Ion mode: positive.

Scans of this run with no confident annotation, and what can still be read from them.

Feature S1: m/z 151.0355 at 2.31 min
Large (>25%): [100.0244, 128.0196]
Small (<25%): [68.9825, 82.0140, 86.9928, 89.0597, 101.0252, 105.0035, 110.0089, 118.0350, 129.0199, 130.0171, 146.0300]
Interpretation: Likely magnesium adduct ion: MgC5H7N2O2+. Estimated probability 0.79.

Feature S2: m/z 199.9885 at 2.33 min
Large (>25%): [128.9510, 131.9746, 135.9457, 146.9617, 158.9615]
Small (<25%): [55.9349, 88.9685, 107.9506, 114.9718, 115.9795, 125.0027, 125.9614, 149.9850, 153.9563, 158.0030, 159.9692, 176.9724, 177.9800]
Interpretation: Reads as inorganic or metal-containing ion. Estimated probability 0.80.

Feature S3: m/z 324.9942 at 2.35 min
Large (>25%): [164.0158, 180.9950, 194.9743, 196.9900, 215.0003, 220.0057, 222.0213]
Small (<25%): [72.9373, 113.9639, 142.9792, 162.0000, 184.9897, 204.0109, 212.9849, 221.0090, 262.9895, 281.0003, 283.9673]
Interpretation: Likely iron adduct ion: FeC11H13N2O4S+. Estimated probability 0.68.

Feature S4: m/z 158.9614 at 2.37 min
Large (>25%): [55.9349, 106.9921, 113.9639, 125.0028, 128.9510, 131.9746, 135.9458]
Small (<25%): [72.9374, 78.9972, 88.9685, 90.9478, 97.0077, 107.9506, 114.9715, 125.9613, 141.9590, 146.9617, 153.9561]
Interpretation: Reads as inorganic or metal-containing ion. Estimated probability 0.80.

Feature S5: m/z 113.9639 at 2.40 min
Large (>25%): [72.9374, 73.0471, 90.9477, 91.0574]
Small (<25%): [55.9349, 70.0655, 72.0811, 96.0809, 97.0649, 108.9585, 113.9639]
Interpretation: Likely iron adduct ion: FeC2H4NO+. Estimated probability 0.97.

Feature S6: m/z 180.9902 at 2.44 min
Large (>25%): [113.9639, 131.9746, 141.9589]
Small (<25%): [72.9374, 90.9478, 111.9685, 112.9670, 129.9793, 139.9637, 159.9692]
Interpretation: Reads as inorganic or metal-containing ion. Estimated probability 0.80.

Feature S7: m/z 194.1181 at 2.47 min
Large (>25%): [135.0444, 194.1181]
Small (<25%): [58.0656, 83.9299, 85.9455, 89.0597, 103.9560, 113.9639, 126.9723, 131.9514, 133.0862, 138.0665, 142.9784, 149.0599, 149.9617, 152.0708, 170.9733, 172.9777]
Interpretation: Tentative composition C11H16NO2+.

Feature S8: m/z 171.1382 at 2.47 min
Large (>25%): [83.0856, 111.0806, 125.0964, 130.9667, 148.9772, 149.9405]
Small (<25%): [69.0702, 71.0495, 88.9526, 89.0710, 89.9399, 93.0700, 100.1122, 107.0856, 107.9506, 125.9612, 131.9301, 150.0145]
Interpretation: Ion C10H19O2+, likely [M+H]+ of C10H18O2; structure open. Some main peaks are unassigned, so the spectrum may be mixed.

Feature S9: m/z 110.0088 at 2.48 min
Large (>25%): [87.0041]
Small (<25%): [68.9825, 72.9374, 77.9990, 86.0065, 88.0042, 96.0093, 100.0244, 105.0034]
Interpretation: Likely magnesium adduct ion: MgC3H4NO2+. Estimated probability 0.94.

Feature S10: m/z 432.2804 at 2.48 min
Large (>25%): [89.0598 [C4H9O2+ from *CCOCCO], 133.0862 [C6H13O3+ from *CCOCCOCCO]]
Small (<25%): [87.0442 [C4H7O2+], 90.0631, 134.0895, 177.1124 [C8H17O4+ from *CCOCCOCCOCCO], 415.2536 [C18H39O10+ loss of NH3]]
Interpretation: Likely Nonaethylene glycol, OCCOCCOCCOCCOCCOCCOCCOCCOCCO (C18H38O10, [M+NH4]+). Estimated probability 0.88.
Candidates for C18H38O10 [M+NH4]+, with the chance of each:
Nonaethylene glycol, OCCOCCOCCOCCOCCOCCOCCOCCOCCO, p=0.88
none of these, p=0.12

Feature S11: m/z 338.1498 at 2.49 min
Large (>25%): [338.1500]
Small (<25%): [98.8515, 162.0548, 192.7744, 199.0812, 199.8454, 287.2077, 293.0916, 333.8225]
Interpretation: The ion is C19H20N3O3+. This scan alone may not settle the call.

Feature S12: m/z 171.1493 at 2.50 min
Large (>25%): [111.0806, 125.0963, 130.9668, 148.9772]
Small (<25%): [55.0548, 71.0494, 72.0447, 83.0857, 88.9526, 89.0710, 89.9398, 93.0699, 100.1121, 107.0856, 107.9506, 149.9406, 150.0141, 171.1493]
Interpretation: Tentative composition C9H19N2O+. This scan alone may not settle the call. Some main peaks are unassigned, so the spectrum may be mixed.

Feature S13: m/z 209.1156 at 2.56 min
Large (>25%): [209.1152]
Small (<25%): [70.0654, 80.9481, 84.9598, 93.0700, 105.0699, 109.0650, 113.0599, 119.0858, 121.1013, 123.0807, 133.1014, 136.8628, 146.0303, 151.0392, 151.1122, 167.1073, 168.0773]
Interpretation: Fragments with one fitting formula: 168.0773 C7H10N3O2+, 167.1073 C10H15O2+, 133.1014 C10H13+, 123.0807 C8H11O+, 121.1013 C9H13+, 119.0858 C9H11+, 113.0599 C6H9O2+, 109.0650 C7H9O+, 105.0699 C8H9+, 93.0700 C7H9+, 70.0654 C4H8N+.

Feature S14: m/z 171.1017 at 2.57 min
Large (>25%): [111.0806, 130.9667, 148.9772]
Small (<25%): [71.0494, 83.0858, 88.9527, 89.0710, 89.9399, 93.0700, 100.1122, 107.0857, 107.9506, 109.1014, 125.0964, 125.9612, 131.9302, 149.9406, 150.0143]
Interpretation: Ion C9H15O3+, likely [M+H]+ of C9H14O3; structure open. Some main peaks are unassigned, so the spectrum may be mixed.

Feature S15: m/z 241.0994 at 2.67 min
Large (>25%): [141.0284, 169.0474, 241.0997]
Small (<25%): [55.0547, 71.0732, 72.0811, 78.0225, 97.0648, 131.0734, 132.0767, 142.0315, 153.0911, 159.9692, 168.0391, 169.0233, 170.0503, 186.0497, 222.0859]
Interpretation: Tentative composition C13H18ClO2+. Another ion of the same compound would help confirm this.

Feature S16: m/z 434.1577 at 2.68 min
Large (>25%): [168.0576 [C9H11ClN+]]
Small (<25%): [73.0287 [C3H5O2+], 85.0285 [C4H5O2+], 113.0236 [C5H5O3+], 131.0341 [C5H7O4+], 141.0186 [C6H5O4+], 159.0286, 169.0609, 170.0547, 186.0684 [C9H13ClNO+], 188.0655, 240.1147 [C13H19ClNO+], 258.1255 [C13H21ClNO2+], 434.1578 [precursor]]
Interpretation: Ion C19H29ClNO8+, likely [M+H]+ of C19H28ClNO8; structure open. Estimated probability 0.70.

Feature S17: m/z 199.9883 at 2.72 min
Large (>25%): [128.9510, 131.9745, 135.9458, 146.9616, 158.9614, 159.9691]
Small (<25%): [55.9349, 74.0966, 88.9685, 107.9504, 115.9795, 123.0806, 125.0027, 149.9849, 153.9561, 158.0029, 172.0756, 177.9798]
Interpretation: Reads as inorganic or metal-containing ion. Estimated probability 0.80.

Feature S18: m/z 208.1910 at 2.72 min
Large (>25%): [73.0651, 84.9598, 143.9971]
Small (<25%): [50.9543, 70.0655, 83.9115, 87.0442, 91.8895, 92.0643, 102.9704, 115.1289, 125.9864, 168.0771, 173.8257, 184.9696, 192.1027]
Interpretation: Tentative composition C10H26NO3+. This scan alone may not settle the call. Some main peaks are unassigned, so the spectrum may be mixed.

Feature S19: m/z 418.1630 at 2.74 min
Large (>25%): [168.0575 [C9H11ClN+]]
Small (<25%): [169.0612, 170.0547, 186.0685 [C9H13ClNO+], 210.0683, 242.1308 [C13H21ClNO+], 326.0799, 362.0998 [C15H21ClNO7+ loss of C4H8], 418.1626 [precursor]]
Interpretation: Likely CC(NC(C)(C)C)C(OC1OC(C(=O)O)C(O)C(O)C1O)c1cccc(Cl)c1 or a close isomer (C19H28ClNO7, [M+H]+). Estimated probability 0.74.
Candidates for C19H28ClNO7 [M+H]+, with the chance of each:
CC(NC(C)(C)C)C(OC1OC(C(=O)O)C(O)C(O)C1O)c1cccc(Cl)c1, p=0.74
CC(C(O)c1cccc(Cl)c1)N(C1OC(C(=O)O)C(O)C(O)C1O)C(C)(C)C, p=0.05
none of these, p=0.21

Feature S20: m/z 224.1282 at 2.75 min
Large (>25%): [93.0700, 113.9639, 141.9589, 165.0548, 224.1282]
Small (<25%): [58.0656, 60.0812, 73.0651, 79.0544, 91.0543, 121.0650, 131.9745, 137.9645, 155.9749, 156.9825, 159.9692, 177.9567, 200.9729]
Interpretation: The ion is C12H18NO3+.

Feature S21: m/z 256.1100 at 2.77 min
Large (>25%): [168.0576 [C9H11ClN+ loss of C4H8O2], 238.0994 [C13H17ClNO+ loss of H2O]]
Small (<25%): [73.0651, 139.0315, 166.0418, 167.0499, 186.0685 [C9H13ClNO+ loss of C4H6O], 239.1029, 240.0964, 240.1149]
Interpretation: [M+H]+ of C13H18ClNO2; best candidate, uncertain: Radafaxine, CC1NC(C)(C)COC1(O)c1cccc(Cl)c1. Estimated probability 0.65.
Candidates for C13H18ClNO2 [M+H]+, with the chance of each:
Radafaxine, CC1NC(C)(C)COC1(O)c1cccc(Cl)c1, p=0.65
hydroxybupropion, CC(NC(C)(C)CO)C(=O)c1cccc(Cl)c1, p=0.10
2-(4-chlorophenyl)-3,5,5-trimethylmorpholin-2-ol, CC1NC(C)(C)COC1(O)c1ccc(Cl)cc1, p=0.09
none of these, p=0.16

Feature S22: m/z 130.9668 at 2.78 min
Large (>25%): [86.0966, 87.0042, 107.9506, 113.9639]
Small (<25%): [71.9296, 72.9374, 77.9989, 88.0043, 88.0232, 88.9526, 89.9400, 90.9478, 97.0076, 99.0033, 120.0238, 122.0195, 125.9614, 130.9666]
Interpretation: Likely iron adduct ion: FeC2H5NO2+. This scan alone may not settle the call. Estimated probability 0.95.

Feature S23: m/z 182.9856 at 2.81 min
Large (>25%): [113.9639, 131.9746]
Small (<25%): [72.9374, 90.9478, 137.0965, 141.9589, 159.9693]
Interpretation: Reads as inorganic or metal-containing ion. Estimated probability 0.80.

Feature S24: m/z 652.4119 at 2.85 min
Large (>25%): [89.0598 [C4H9O2+ from *CCOCCO], 133.0862 [C6H13O3+ from *CCOCCOCCO]]
Small (<25%): [87.0441 [C4H7O2+], 177.1123 [C8H17O4+ from *CCOCCOCCOCCO], 373.3000, 476.9876]
Interpretation: Likely HO-PEG14-OH, OCCOCCOCCOCCOCCOCCOCCOCCOCCOCCOCCOCCOCCOCCO (C28H58O15, [M+NH4]+). Class: Organooxygen compounds. Estimated probability 0.85.
Candidates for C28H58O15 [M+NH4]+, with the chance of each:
HO-PEG14-OH, OCCOCCOCCOCCOCCOCCOCCOCCOCCOCCOCCOCCOCCOCCO, p=0.85
none of these, p=0.15

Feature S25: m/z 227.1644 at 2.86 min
Large (>25%): [90.9767, 109.0650 [C7H9O+], 109.1013 [C8H13+], 123.0807 [C8H11O+]]
Small (<25%): [107.0857 [C8H11+], 121.1014 [C9H13+], 125.0964 [C8H13O+], 127.1120 [C8H15O+], 131.0855 [C10H11+ loss of C3H12O3], 135.0807, 149.0960 [C10H13O+ loss of C3H10O2], 149.1327 [C11H17+ loss of C2H6O3], 151.1118 [C10H15O+ loss of C3H8O2], 158.9642, 163.9406, 169.0860 [C9H13O3+ loss of C4H10], 208.9438, 209.1540 [C13H21O2+ loss of H2O]]
Interpretation: Ion C13H23O3+, likely [M+H]+ of C13H22O3; structure open. Estimated probability 0.87.
